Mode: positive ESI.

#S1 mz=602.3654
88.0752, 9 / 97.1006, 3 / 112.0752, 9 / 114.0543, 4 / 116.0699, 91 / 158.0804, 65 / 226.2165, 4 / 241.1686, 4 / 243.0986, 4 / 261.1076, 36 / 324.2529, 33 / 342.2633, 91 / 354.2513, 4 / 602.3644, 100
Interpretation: Fragments with one fitting formula: 116.0699 C5H10NO2+, 88.0752 C4H10NO+. No formula scored well. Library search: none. Observed at 7.7 min.

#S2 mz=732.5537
83.0865, 8 <C6H11+> / 85.0189, 5 / 95.0868, 16 / 109.1027, 16 / 274.3027, 6 / 591.5464, 100 <C35H76O4P+> / 661.5119, 6
Interpretation: A weak lead: PA 37:2, C40H75O8P, [M+NH4]+. This scan alone may not settle the call. Observed at 7.7 min.

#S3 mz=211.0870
55.0544, 1 / 67.0543, 1 / 69.0699, 1 / 70.0652, 28 / 81.0702, 1 / 86.0965, 9 / 98.0602, 4 / 114.0916, 1 / 138.1280, 2 / 167.0606, 3 <C11H7N2+> / 169.0764, 42 <C11H9N2+> / 185.0712, 5 <C11H9N2O+> / 193.0763, 36 <C13H9N2+> / 211.0869, 100 <C13H11N2O+ precursor>
Interpretation: [M+H]+ of C13H10N2O, probably 1-acetyl beta carboline, CC(=O)c1nccc2c1[nH]c1ccccc12. Class: Harmala alkaloids. Observed at 7.8 min.
Ranked candidates for C13H10N2O [M+H]+: 1-acetyl beta carboline, CC(=O)c1nccc2c1[nH]c1ccccc12, p=0.90; not listed, p=0.10

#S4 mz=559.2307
91.0542, 3 / 93.0698, 16 <C7H9+> / 95.0492, 4 / 121.0648, 100 <C8H9O+> / 125.0000, 4 <C2H6O4P+> / 147.0804, 4 / 165.0913, 33 <C10H13O2+> / 167.1859, 2 / 167.9376, 2 / 209.1184, 7 / 223.0676, 2 / 307.0953, 3 / 431.1129, 2
Interpretation: Ion formula probably C26H40O11P+. Observed at 7.8 min.

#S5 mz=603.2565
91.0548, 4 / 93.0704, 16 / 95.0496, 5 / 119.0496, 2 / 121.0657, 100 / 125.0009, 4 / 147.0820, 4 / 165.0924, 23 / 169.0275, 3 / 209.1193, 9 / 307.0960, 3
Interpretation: Fragments with one fitting formula: 95.0496 C6H7O+, 93.0704 C7H9+. No formula scored well. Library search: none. Observed at 7.9 min.

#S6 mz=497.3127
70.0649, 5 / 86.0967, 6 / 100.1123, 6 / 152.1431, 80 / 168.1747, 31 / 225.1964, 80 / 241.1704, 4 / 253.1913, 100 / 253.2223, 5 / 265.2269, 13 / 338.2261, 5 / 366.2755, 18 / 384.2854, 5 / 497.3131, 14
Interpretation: Fragments with one fitting formula: 168.1747 C11H22N+, 152.1431 C10H18N+, 100.1123 C6H14N+, 86.0967 C5H12N+. Tentative formulas, best first: C28H41N4O4+, score 0.11. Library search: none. Observed at 7.9 min.

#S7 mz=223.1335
55.0542, 12 <C4H7+> / 55.9343, 34 / 57.0698, 100 <C4H9+> / 67.0542, 11 <C5H7+> / 68.9971, 14 <C3HO2+> / 69.0698, 16 <C5H9+> / 79.0543, 11 <C6H7+> / 81.0699, 40 <C6H9+> / 93.0700, 17 <C7H9+> / 97.0647, 12 <C6H9O+> / 107.0855, 14 <C8H11+> / 149.0602, 11 <C9H9O2+> / 177.1280, 12 <C12H17O+> / 223.1342, 12 <C13H19O3+ precursor>
Interpretation: Ion C13H19O3+, likely [M+H]+ of C13H18O3; structure open. Observed at 8.0 min.

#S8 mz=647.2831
89.0594, 4 / 91.0541, 5 <C7H7+> / 93.0697, 17 <C7H9+> / 95.0489, 4 <C6H7O+> / 103.0542, 2 / 119.0489, 2 / 121.0647, 100 <C8H9O+> / 124.9996, 5 <C2H6O4P+> / 147.0804, 6 <C10H11O+> / 165.0912, 38 <C10H13O2+> / 169.0258, 4 <C4H10O5P+> / 209.1181, 8 <C12H17O3+> / 351.1236, 4 <C21H19O5+> / 395.1495, 3
Interpretation: Ion formula probably C30H48O13P+. Observed at 8.0 min.
Ranked candidates for C30H47O13P [M+H]+: O=P(O)(OCCOCCOCCOCCOCCOc1ccccc1)OCCOCCOCCOCCOc1ccccc1 (in silico), p=0.14; not listed, p=0.86

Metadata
Source: Burkholderia
Mass spectrometer: Orbitrap ID-X
Sample: extract: butanol; medium: M20; method: Orbitrap ID-X LC-MS/MS
Title: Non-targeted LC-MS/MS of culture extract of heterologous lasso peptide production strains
